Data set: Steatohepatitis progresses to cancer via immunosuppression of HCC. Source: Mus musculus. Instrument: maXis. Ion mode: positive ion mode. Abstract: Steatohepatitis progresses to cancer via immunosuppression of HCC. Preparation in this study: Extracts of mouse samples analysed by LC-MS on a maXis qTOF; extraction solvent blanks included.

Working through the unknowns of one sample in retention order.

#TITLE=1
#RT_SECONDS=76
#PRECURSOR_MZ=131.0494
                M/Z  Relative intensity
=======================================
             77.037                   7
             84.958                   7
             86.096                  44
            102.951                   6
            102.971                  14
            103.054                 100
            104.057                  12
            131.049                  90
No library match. No confident formula. Neutral losses: CO to 103.054.

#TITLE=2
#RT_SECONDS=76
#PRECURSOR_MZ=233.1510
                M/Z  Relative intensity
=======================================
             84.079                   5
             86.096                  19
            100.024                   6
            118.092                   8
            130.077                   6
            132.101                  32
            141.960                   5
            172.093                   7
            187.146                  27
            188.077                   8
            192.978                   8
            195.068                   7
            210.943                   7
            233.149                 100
C10H21N2O4+; most likely C10H20N2O4 as [M+H]+. No structure assigned.

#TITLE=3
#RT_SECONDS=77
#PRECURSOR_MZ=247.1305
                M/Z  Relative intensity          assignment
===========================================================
             84.045                  18           C4H6NO+
             86.096                  18           C5H12N+
            104.053                  10
            118.087                  49         C5H12NO2+
            130.046                  16
            132.101                  19
            141.102                  29         C7H13N2O+
            166.084                  15
            171.114                  17        C8H15N2O2+
            184.101                  11
            201.125                  12        C9H17N2O3+
            212.095                  31
            229.119                  24       C10H17N2O4+
            247.130                 100 C10H19N2O5+ (precursor)
C10H19N2O5+; most likely C10H18N2O5 as [M+H]+. No structure assigned. A better scan would help confirm this.
Structure candidates for C10H18N2O5 [M+H]+, most likely first: 2-amino-5-[[(1S)-1-carboxybutyl]amino]-5-oxopentanoic acid, CCCC(NC(=O)CCC(N)C(=O)O)C(=O)O: 0.28; gamma-glutamylvaline, CC(C)C(NC(=O)CCC(N)C(=O)O)C(=O)O: 0.25; none of these: 0.47

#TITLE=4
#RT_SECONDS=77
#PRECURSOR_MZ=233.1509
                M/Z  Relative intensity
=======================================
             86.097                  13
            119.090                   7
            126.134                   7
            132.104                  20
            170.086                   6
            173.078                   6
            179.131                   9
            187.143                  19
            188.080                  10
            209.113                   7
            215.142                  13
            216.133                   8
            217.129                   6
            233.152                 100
Best ion formula, uncertain: C10H21N2O4+.

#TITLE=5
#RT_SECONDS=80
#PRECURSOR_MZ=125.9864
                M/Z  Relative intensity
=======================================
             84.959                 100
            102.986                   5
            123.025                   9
Best ion formula, uncertain: C3H6Cl2N+. A better scan would help confirm this. Some main peaks are unassigned, so the spectrum may be mixed.

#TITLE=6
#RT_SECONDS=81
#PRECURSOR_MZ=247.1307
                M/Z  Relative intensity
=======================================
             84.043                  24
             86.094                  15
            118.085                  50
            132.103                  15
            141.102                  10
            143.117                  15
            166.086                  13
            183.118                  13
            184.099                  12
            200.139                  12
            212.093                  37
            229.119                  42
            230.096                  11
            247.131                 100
Composition C10H19N2O5+; not identified further. A better scan would help confirm this.

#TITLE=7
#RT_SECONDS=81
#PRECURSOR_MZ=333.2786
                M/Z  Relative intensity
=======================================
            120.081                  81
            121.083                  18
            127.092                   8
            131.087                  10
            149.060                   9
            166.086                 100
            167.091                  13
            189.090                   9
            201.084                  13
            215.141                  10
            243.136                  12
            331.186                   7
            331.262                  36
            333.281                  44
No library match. No confident formula. Low-mass fragments fit 131.087 C10H11+, 120.081 C8H10N+. Often a marker: 120.081 (phenylalanine immonium); isomers are possible.

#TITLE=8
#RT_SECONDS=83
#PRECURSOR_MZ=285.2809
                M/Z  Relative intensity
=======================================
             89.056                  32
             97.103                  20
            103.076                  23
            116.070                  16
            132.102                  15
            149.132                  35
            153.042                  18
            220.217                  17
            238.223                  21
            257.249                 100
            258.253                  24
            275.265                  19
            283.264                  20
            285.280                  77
Best ion formula, uncertain: C18H37O2+.

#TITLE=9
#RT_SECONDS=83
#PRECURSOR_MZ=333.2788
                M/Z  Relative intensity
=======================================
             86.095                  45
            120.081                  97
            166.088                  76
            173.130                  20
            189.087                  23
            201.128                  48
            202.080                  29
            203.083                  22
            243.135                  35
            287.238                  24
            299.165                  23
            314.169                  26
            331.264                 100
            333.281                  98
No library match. No confident formula. Neutral losses: C2H6O to 287.238. Low-mass fragments fit 120.081 C8H10N+. Often a marker: 120.081 (phenylalanine immonium); isomers are possible.

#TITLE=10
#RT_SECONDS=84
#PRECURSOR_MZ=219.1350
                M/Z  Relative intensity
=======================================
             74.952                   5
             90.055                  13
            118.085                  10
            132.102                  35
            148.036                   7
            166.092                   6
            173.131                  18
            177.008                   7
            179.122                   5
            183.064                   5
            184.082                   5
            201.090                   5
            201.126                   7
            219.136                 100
C9H19N2O4+; most likely C9H18N2O4 as [M+H]+. No structure assigned.

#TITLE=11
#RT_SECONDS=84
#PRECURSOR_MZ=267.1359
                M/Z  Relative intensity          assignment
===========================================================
             86.096                   8           C5H12N+
            110.072                  14
            112.027                   6
            120.081                 100           C8H10N+
            121.032                   6
            121.083                  16
            127.089                  10
            149.012                   7
            152.056                  90
            180.191                   5
            219.080                   5
            249.122                   7       C13H17N2O3+
            257.143                   6
            267.137                  37 C13H19N2O4+ (precursor)
C13H19N2O4+; most likely C13H18N2O4 as [M+H]+. No structure assigned. A better scan would help confirm this.

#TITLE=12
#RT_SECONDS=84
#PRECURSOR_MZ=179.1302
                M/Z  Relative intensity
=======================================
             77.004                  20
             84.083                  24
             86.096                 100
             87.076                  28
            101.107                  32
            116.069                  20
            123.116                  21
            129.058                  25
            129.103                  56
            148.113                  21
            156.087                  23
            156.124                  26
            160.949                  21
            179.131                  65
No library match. No confident formula. Low-mass fragments fit 148.113 C10H14N+, 101.107 C5H13N2+, 86.096 C5H12N+. Often a marker: 86.096 (leucine or isoleucine immonium); isomers are possible.

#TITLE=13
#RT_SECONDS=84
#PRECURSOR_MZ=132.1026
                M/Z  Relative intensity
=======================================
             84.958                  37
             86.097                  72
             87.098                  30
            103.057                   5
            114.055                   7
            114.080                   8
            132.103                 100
Composition C6H14NO2+; not identified further. May be an in-source fragment.

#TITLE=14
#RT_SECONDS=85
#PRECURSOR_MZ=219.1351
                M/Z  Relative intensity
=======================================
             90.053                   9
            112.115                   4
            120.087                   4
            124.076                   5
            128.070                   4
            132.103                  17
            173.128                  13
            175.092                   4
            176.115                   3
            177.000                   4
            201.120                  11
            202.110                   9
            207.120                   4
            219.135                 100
Best ion formula, uncertain: C9H19N2O4+.

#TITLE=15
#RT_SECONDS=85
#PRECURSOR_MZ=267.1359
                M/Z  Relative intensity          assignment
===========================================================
             95.047                   4
            120.081                 100           C8H10N+
            121.087                  13          C5H13O3+
            130.051                   7          C5H8NO3+
            152.036                   7
            152.058                  59
            153.070                   5            C12H9+
            168.066                   5         C8H10NO3+
            189.034                   4
            234.050                   4
            249.126                   8       C13H17N2O3+
            261.121                   4
            265.252                  13
            267.136                  52 C13H19N2O4+ (precursor)
Best ion formula, uncertain: C13H19N2O4+. A better scan would help confirm this.

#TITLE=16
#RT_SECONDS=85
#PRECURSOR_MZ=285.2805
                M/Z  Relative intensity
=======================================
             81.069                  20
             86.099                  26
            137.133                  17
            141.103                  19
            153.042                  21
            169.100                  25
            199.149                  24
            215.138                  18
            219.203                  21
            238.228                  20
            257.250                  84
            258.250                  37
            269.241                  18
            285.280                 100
Best ion formula, uncertain: C18H37O2+. Some main peaks are unassigned, so the spectrum may be mixed.

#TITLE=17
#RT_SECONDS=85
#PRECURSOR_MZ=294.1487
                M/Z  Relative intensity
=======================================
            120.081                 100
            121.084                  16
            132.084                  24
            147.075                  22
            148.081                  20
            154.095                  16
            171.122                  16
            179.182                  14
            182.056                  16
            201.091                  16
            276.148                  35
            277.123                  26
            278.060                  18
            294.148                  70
Best ion formula, uncertain: C19H20NO2+. A better scan would help confirm this.

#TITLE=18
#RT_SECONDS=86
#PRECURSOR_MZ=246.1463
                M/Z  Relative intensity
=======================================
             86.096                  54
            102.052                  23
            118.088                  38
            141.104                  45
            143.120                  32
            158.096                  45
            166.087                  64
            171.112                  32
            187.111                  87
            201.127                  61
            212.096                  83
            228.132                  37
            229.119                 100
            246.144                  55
[M+H]+ of C10H19N3O4; a weak lead is Asparaginyl-Isoleucine, CCC(C)C(NC(=O)C(N)CC(N)=O)C(=O)O or something close to it.

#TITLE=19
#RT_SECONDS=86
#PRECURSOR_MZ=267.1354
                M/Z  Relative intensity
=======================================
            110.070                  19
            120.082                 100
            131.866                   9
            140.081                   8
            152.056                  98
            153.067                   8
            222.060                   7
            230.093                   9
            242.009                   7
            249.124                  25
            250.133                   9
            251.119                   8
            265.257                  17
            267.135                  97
Best ion formula, uncertain: C13H19N2O4+. A better scan would help confirm this.

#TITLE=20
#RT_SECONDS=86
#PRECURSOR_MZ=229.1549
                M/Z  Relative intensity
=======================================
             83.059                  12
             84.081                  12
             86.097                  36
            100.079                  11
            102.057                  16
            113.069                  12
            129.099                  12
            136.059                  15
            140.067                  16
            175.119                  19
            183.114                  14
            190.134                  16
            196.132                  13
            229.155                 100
Composition C11H21N2O3+; not identified further. A better scan would help confirm this.

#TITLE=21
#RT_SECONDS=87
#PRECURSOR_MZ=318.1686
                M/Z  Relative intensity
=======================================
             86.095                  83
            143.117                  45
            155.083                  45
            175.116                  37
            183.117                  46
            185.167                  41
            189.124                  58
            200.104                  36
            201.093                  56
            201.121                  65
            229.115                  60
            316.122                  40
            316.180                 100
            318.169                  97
Composition C13H24N3O6+; not identified further. A better scan would help confirm this.

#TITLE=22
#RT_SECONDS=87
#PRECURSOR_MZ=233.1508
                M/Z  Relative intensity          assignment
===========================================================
             86.095                  16
             87.099                   5
            120.081                   4           C8H10N+
            129.102                   5         C6H13N2O+
            130.086                   4         C6H12NO2+
            132.102                  24         C6H14NO2+
            156.077                   4
            159.084                   4
            169.137                   6
            173.081                   4          C8H13O4+
            187.145                  10        C9H19N2O2+
            188.080                   5
            215.139                  13       C10H19N2O3+
            233.152                 100 C10H21N2O4+ (precursor)
C10H21N2O4+; most likely C10H20N2O4 as [M+H]+. No structure assigned.
Structure candidates for C10H20N2O4 [M+H]+, most likely first: Threonylleucine, CC(C)CC(NC(=O)C(N)C(C)O)C(=O)O: 0.10; 2-[(3-amino-2-hydroxybutanoyl)amino]-4-methylpentanoic acid, CC(C)CC(NC(=O)C(O)C(C)N)C(=O)O: 0.06; none of these: 0.84

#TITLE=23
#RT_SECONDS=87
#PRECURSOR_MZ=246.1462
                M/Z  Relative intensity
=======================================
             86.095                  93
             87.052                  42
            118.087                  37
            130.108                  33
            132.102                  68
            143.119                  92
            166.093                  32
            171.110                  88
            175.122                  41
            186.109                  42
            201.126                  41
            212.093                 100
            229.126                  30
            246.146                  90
Composition C10H20N3O4+; not identified further. A better scan would help confirm this.

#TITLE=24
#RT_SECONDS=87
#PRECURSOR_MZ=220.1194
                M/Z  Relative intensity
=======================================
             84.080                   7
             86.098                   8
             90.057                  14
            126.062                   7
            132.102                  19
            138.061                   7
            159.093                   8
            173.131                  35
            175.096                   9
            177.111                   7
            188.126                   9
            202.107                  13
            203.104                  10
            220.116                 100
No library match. No confident formula. Low-mass fragments fit 86.098 C5H12N+, 84.080 C5H10N+. Often a marker: 86.098 (leucine or isoleucine immonium), 84.080 (lysine or pipecolate immonium); isomers are possible.

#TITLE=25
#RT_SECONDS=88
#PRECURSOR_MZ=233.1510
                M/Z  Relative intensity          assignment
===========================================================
             84.082                   4           C5H10N+
             85.027                   3
             86.094                  10
             87.098                   3
            110.073                   3
            132.101                  15         C6H14NO2+
            169.134                   3         C9H17N2O+
            187.145                  24        C9H19N2O2+
            188.076                   5
            210.794                   4
            215.142                   9
            216.143                   3
            226.081                   3
            233.151                 100 C10H21N2O4+ (precursor)
Best ion formula, uncertain: C10H21N2O4+.

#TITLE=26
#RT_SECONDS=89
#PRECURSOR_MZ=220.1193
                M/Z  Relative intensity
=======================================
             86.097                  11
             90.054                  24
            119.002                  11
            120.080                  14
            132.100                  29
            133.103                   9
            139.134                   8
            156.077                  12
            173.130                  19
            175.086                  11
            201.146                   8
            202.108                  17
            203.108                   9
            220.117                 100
Composition C9H18NO5+; not identified further. A better scan would help confirm this.

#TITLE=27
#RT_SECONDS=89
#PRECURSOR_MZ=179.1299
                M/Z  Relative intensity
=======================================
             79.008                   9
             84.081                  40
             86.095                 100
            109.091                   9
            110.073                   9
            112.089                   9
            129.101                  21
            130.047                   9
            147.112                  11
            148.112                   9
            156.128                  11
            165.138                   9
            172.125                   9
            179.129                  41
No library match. No confident formula. Low-mass fragments fit 86.095 C5H12N+, 84.081 C5H10N+. Often a marker: 86.095 (leucine or isoleucine immonium), 84.081 (lysine or pipecolate immonium); isomers are possible.

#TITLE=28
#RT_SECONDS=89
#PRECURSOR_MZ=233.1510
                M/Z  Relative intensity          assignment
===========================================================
             85.028                   4           C4H5O2+
             86.095                  14
            110.075                   3
            120.079                   3
            132.102                  26         C6H14NO2+
            135.971                   2
            142.121                   3
            173.070                   3
            186.114                   3         C9H16NO3+
            187.144                  16        C9H19N2O2+
            188.073                   4
            197.115                   2
            215.138                  10       C10H19N2O3+
            233.151                 100 C10H21N2O4+ (precursor)
C10H21N2O4+; most likely C10H20N2O4 as [M+H]+. No structure assigned. Class: Carboxylic acids and derivatives.
Structure candidates for C10H20N2O4 [M+H]+, most likely first: 2-[(3-amino-2-hydroxybutanoyl)amino]-4-methylpentanoic acid, CC(C)CC(NC(=O)C(O)C(C)N)C(=O)O: 0.07; Threonylleucine, CC(C)CC(NC(=O)C(N)C(C)O)C(=O)O: 0.07; none of these: 0.86

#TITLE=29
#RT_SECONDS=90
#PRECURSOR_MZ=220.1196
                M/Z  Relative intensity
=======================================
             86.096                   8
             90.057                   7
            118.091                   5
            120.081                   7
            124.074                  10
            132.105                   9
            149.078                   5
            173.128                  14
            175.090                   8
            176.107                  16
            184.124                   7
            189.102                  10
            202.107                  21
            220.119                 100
Composition C9H18NO5+; not identified further. A better scan would help confirm this.
